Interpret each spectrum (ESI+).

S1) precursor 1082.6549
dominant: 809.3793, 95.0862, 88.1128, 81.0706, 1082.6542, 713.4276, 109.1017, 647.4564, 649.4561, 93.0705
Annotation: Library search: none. No formula scored well. By mass alone: 109.1017 C8H13+, 95.0862 C7H11+, 93.0705 C7H9+, 88.1128 C5H14N+, 81.0706 C6H9+. RT 15.4 min.

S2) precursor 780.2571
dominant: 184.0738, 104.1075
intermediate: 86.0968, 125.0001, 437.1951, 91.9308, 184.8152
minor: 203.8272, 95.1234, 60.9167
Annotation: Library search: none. No formula scored well. By mass alone: 104.1075 C5H14NO+, 86.0968 C5H12N+. Often a marker: 104.1075 (choline); isomers are possible. RT 2.1 min.

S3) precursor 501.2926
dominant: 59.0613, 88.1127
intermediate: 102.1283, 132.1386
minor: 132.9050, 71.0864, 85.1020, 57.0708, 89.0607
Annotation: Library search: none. No formula scored well. By mass alone: 132.1386 C7H18NO+, 102.1283 C6H16N+, 88.1127 C5H14N+, 59.0613 C2H7N2+. RT 2.4 min.

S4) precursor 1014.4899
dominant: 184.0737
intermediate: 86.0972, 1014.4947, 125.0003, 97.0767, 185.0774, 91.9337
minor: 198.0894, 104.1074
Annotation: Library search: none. No formula scored well. By mass alone: 97.0767 C5H9N2+, 86.0972 C5H12N+. RT 7.6 min.

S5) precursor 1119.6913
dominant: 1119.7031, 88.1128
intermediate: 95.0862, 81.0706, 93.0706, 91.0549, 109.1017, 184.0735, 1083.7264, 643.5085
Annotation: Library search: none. No formula scored well. By mass alone: 109.1017 C8H13+, 95.0862 C7H11+, 93.0706 C7H9+, 91.0549 C7H7+, 88.1128 C5H14N+, 81.0706 C6H9+. Often a marker: 91.0549 (benzyl or tropylium); isomers are possible. RT 14.6 min.

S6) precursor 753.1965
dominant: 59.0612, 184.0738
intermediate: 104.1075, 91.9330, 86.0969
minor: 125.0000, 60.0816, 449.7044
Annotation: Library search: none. Ranked ion formulas (unconfirmed): C32H37N2O19+, score 0.09. By mass alone: 104.1075 C5H14NO+, 86.0969 C5H12N+, 59.0612 C2H7N2+. Often a marker: 104.1075 (choline); isomers are possible. RT 3.0 min.

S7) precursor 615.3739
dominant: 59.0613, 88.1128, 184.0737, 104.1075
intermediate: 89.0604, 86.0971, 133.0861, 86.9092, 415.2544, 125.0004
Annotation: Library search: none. No formula scored well. By mass alone: 104.1075 C5H14NO+, 89.0604 C4H9O2+, 88.1128 C5H14N+, 86.0971 C5H12N+, 59.0613 C2H7N2+. Often a marker: 104.1075 (choline), 89.0604 (polyethylene glycol unit); isomers are possible. RT 3.3 min.

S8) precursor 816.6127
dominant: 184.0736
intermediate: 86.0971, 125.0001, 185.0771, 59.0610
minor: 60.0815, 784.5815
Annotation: Ion formula probably C45H87NO9P+. RT 11.9 min.
Annotated peaks: 60.0815 C3H10N+ | 86.0971 C5H12N+ | 125.0001 C2H6O4P+

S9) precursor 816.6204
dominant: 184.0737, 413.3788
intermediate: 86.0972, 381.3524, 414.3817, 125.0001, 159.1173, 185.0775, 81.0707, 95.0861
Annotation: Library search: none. No formula scored well. By mass alone: 159.1173 C12H15+, 95.0861 C7H11+, 86.0972 C5H12N+, 81.0707 C6H9+. RT 16.4 min.

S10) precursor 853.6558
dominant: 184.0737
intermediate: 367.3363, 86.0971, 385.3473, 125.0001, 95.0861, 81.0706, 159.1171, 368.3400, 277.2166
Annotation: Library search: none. No formula scored well. By mass alone: 95.0861 C7H11+, 86.0971 C5H12N+, 81.0706 C6H9+. RT 14.2 min.

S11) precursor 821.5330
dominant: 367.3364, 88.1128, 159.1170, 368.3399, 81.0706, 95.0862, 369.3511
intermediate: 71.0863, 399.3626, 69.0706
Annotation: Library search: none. No formula scored well. By mass alone: 95.0862 C7H11+, 88.1128 C5H14N+, 81.0706 C6H9+, 71.0863 C5H11+, 69.0706 C5H9+. RT 15.3 min.

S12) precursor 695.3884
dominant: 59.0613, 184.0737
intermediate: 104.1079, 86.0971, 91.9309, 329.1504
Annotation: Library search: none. No formula scored well. By mass alone: 104.1079 C5H14NO+, 86.0971 C5H12N+, 59.0613 C2H7N2+. RT 2.0 min.

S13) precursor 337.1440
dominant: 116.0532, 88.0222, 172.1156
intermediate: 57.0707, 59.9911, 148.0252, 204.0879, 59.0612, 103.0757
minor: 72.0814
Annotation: Ion formula probably C14H29N2OS3+. (p = 0.50). RT 3.4 min.
Annotated peaks: 57.0707 C4H9+ | 59.0612 C2H7N2+ | 59.9911 CH2NS+ | 72.0814 C4H10N+ | 88.0222 C3H6NS+ | 116.0532 C5H10NS+ | 148.0252 C5H10NS2+ | 172.1156 C9H18NS+ | 204.0879 C9H18NS2+

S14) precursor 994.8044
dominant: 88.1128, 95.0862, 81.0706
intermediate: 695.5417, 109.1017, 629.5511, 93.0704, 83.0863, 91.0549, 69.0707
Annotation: Ion formula probably C60H109NNaO8+. This ion alone may not settle the call. (p = 0.51). RT 16.2 min.
Annotated peaks: 69.0707 C5H9+ | 81.0706 C6H9+ | 83.0863 C6H11+ | 88.1128 C5H14N+ | 91.0549 C7H7+ | 93.0704 C7H9+ | 95.0862 C7H11+ | 109.1017 C8H13+ | 695.5417 C39H76NaO8+

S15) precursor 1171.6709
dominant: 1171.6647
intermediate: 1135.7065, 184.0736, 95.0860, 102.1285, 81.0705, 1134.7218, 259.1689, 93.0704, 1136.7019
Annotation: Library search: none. No formula scored well. By mass alone: 102.1285 C6H16N+, 95.0860 C7H11+, 93.0704 C7H9+, 81.0705 C6H9+. RT 13.8 min.

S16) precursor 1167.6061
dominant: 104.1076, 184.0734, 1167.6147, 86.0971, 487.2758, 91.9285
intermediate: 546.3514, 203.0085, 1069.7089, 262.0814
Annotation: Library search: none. No formula scored well. By mass alone: 104.1076 C5H14NO+, 86.0971 C5H12N+. Often a marker: 104.1076 (choline); isomers are possible. RT 4.9 min.

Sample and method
Organism or sample type: Homo sapiens
Instrument: Q-Exactive
Preparation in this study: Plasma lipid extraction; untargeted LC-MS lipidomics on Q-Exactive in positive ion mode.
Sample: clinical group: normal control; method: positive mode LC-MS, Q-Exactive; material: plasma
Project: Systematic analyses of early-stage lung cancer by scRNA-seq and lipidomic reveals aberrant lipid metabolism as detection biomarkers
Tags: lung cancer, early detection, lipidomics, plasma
